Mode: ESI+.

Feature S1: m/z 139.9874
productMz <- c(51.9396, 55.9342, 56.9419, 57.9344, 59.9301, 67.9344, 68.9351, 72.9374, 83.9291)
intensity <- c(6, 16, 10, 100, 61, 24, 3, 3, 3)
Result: Reads as inorganic or metal-containing ion. Confidence 0.80. It comes off at 1245 s.

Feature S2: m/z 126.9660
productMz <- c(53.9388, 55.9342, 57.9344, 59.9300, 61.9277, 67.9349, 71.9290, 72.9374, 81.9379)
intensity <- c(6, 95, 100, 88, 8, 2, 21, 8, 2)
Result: Reads as inorganic or metal-containing ion. Confidence 0.80. It comes off at 1246 s.

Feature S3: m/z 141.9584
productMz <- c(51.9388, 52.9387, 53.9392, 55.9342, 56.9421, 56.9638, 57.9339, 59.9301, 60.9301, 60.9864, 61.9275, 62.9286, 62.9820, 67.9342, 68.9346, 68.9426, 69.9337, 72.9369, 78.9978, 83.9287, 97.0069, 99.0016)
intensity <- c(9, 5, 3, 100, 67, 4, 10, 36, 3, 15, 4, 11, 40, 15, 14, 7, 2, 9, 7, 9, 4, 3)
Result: Reads as inorganic or metal-containing ion. Confidence 0.80. It comes off at 1253 s.

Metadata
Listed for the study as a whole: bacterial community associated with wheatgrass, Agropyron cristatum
Acquired on: Agilent iFunnel 6550 Q-ToF LC/MS System
Study design: Time-course study of the metabolic stability of control and wheatgrass-associated mixed microbial cultures.
Sample metadata: material: mixed microbial culture
Data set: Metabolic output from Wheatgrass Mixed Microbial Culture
